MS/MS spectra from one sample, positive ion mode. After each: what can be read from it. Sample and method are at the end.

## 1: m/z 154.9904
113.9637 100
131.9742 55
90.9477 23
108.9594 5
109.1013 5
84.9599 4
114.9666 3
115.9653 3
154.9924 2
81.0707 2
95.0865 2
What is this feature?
Reads as inorganic or metal-containing ion. RT = 3.5 min

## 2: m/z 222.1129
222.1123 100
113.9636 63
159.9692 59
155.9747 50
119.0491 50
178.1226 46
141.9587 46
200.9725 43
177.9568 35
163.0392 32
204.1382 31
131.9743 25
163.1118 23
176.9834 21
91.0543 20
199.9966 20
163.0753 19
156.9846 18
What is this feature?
The ion is C12H16NO3+. A better scan would help confirm this. Some main peaks are unassigned, so the spectrum may be mixed. RT = 3.5 min

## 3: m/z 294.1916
87.0441 100 C4H7O2+
97.1012 78 C7H13+
125.0976 47
83.0864 30 C6H11+
173.1178 29 C9H17O3+
107.0867 27
81.0701 27 C6H9+
109.1023 23
95.0865 21 C7H11+
79.0551 19 C6H7+
135.1182 16
163.1140 15
85.0294 15 C4H5O2+
99.0449 14 C5H7O2+
119.0867 13
90.9773 12
121.1019 11 C9H13+
275.2047 8
Best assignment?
Best ion formula, uncertain: C13H28NO6+. RT = 3.5 min

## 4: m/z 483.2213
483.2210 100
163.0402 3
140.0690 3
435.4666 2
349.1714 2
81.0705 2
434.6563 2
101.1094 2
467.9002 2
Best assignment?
The ion is C22H36NaO10+. This ion alone may not settle the call. RT = 3.5 min

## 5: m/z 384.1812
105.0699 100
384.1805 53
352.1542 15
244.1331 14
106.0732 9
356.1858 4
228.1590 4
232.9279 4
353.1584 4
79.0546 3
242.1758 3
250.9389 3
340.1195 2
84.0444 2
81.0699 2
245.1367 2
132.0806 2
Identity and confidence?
Precursor loses CH4O to 352.1542. Small ions: 105.0699 C8H9+. Candidate ion formulas, none certain: C22H26NO5+ (79% of fragment height). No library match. RT = 3.5 min

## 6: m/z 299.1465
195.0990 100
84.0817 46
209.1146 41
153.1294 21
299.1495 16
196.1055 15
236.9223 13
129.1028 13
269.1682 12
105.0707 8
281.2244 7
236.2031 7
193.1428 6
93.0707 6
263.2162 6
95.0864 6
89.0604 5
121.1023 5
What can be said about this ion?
Small ions: 129.1028 C6H13N2O+, 105.0707 C8H9+, 95.0864 C7H11+, 93.0707 C7H9+, 89.0604 C4H9O2+, 84.0817 C5H10N+. Possible markers: 84.0817 (lysine or pipecolate immonium). Candidate ion formulas, none certain: C11H19N6O4+ (64% of fragment height). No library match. RT = 3.5 min

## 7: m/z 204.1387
204.1383 100 precursor
136.0756 14 C8H10NO+ loss of C5H8
94.0651 11 C6H8N+
148.0756 10 C9H10NO+ loss of C4H8
120.0808 10 C8H10N+ loss of C5H8O
176.1431 9 C12H18N+ loss of CO
139.9821 8
122.0600 8 C7H8NO+ loss of C6H10
150.0331 7
93.0700 7 C7H9+
186.1282 6 C13H16N+ loss of H2O
107.0855 5 C8H11+ loss of C5H7NO
79.0544 5 C6H7+
112.0758 5 C6H10NO+ loss of C7H8
91.0543 4 C7H7+
119.0859 4 C9H11+ loss of C4H7NO
141.9800 4
107.0502 4
Identity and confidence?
Best ion formula, uncertain: C13H18NO+. This ion alone may not settle the call. RT = 3.5 min

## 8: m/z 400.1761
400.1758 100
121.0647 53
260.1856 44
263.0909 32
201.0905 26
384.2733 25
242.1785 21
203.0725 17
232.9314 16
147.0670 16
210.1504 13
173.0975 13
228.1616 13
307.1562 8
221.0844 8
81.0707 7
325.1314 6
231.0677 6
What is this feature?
Small ions: 81.0707 C6H9+. No formula scored well. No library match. RT = 3.5 min

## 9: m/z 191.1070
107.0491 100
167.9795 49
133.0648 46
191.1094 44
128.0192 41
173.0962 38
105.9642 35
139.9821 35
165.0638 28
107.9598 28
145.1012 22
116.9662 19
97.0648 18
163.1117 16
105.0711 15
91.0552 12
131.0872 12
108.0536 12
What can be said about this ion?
The ion is C12H15O2+. This ion alone may not settle the call. RT = 3.5 min

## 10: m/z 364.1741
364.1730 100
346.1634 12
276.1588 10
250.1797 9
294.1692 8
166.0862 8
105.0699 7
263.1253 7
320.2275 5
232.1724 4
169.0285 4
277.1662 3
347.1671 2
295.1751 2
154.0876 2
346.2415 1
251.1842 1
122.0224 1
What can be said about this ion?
Precursor loses H2O to 346.1634. Small ions: 105.0699 C8H9+. No formula scored well. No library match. RT = 3.5 min

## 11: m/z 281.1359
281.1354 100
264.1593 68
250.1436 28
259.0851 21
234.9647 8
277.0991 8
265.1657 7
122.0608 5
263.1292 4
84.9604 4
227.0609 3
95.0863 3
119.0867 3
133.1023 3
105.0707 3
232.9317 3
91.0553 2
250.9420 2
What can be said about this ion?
The ion is C13H22NaO5+. A better scan would help confirm this. Some main peaks are unassigned, so the spectrum may be mixed. RT = 3.5 min

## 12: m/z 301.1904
301.1903 100 precursor
269.1649 26 C17H21N2O+ loss of CH4O
271.1445 7 C16H19N2O2+ loss of C2H6
270.1678 7
241.1002 5
134.0742 5
158.0860 3
239.1210 2
242.1071 2
157.0779 1
119.0864 1 C9H11+
139.0744 1 C8H11O2+
261.1867 1
237.9108 1
236.9237 1
256.1233 1
109.1021 1
242.0850 1
Best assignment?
Best ion formula, uncertain: C18H25N2O2+. RT = 3.5 min

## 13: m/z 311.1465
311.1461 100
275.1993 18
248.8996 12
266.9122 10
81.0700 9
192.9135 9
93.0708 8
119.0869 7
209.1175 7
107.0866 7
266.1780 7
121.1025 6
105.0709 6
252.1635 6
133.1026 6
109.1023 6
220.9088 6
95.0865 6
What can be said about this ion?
Best ion formula, uncertain: C14H24NaO6+. This ion alone may not settle the call. RT = 3.5 min

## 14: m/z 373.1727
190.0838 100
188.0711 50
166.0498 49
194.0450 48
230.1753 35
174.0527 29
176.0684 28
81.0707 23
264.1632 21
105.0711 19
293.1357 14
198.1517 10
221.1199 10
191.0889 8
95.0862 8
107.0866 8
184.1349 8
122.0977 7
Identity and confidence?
Small ions: 95.0862 C7H11+, 81.0707 C6H9+. No formula scored well. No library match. RT = 3.6 min

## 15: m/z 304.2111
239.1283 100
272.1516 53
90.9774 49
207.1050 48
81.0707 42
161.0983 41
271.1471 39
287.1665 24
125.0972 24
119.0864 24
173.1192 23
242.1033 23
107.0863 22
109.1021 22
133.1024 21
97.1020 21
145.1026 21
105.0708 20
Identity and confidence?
Best ion formula, uncertain: C15H30NO5+. This ion alone may not settle the call. Some main peaks are unassigned, so the spectrum may be mixed. RT = 3.6 min

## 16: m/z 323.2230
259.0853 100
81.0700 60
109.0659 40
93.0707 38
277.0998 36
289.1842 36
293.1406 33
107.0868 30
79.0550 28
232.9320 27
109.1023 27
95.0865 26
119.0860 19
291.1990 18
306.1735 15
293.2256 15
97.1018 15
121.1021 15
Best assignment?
Small ions: 121.1021 C9H13+, 119.0860 C9H11+, 97.1018 C7H13+, 95.0865 C7H11+, 93.0707 C7H9+, 81.0700 C6H9+, 79.0550 C6H7+. No formula scored well. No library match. RT = 3.6 min

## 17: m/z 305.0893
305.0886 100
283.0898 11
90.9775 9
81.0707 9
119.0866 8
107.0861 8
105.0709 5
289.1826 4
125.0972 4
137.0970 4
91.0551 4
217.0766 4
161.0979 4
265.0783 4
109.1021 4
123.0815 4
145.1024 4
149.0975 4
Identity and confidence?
Best ion formula, uncertain: C16H14N2NaO3+. A better scan would help confirm this. RT = 3.6 min

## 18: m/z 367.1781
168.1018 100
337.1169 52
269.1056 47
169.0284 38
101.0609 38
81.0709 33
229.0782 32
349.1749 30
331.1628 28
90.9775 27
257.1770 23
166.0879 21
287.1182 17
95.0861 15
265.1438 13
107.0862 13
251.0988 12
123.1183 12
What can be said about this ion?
Small ions: 107.0862 C8H11+, 95.0861 C7H11+. No formula scored well. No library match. RT = 3.6 min

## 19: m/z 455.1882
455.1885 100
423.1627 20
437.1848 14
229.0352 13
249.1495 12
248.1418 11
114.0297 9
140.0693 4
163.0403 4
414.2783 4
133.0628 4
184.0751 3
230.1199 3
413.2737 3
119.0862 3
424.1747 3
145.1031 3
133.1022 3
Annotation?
Precursor loses CH4O to 423.1627. Small ions: 133.1022 C10H13+, 119.0862 C9H11+. No formula scored well. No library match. RT = 3.6 min

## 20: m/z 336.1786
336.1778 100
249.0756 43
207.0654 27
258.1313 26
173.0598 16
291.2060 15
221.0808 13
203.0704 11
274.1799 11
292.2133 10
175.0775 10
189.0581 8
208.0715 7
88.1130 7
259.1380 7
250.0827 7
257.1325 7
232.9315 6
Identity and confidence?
Precursor loses C6H6 to 258.1313. Small ions: 88.1130 C5H14N+. No formula scored well. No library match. RT = 3.6 min

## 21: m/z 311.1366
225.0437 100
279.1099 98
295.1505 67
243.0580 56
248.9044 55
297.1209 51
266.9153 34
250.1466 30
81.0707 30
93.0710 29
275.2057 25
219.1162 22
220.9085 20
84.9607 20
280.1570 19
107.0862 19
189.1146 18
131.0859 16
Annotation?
Best ion formula, uncertain: C16H20N2NaO3+. This ion alone may not settle the call. Some main peaks are unassigned, so the spectrum may be mixed. RT = 3.6 min

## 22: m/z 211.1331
81.0336 100 C5H5O+
193.1223 67 C12H17O2+ loss of H2O
166.0500 58
95.0491 51 C6H7O+
194.0448 42
83.0857 41 C6H11+
91.0542 35 C7H7+
211.1327 34 precursor
88.9526 33
83.0493 33 C5H7O+
81.0701 31 C6H9+
175.1119 29 C12H15O+ loss of 2 H2O
119.0856 28 C9H11+ loss of C3H8O3
79.0544 27 C6H7+
147.1168 26 C11H15+ loss of CH2O2 + H2O
105.0698 26 C8H9+
157.1013 25 C12H13+ loss of 3 H2O
109.1011 24 C8H13+
Which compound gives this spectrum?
[M+H]+ of C12H18O3; best candidate, uncertain: 2-furan-octanoic acid, O=C(O)CCCCCCCc1ccco1. RT = 3.6 min.
Possible structures for C12H18O3 [M+H]+ (probability): 2-furan-octanoic acid, O=C(O)CCCCCCCc1ccco1, p=0.52 | other, p=0.48

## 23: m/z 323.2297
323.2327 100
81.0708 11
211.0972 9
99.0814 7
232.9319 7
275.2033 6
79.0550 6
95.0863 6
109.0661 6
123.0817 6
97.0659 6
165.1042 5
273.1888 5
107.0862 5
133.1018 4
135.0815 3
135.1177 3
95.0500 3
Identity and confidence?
Small ions: 107.0862 C8H11+, 99.0814 C6H11O+, 95.0863 C7H11+, 95.0500 C6H7O+, 81.0708 C6H9+, 79.0550 C6H7+. No formula scored well. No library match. RT = 3.6 min

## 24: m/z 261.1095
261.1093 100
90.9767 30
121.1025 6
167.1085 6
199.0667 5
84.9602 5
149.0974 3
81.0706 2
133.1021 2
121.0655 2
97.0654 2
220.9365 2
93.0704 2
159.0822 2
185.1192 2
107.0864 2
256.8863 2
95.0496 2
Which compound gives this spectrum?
Best ion formula, uncertain: C13H18NaO4+. This ion alone may not settle the call. RT = 3.7 min

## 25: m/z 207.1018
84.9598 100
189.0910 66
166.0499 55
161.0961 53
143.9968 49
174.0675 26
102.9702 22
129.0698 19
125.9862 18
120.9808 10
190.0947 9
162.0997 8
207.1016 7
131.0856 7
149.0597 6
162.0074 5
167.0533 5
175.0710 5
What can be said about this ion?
Best ion formula, uncertain: C12H15O3+. Some main peaks are unassigned, so the spectrum may be mixed. RT = 3.7 min

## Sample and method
Organism or sample type: Zea mays with Bacillus subtilis
MS platform: Q-Exactive
Preparation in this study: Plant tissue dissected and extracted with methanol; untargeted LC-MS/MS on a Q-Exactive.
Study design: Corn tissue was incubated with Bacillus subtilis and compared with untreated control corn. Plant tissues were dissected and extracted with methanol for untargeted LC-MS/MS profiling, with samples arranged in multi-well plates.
Material: corn plant tissue
Treatment: Bacillus subtilis inoculation
Extract: methanol
Title: Corn-Bacillus Interaction V
Repository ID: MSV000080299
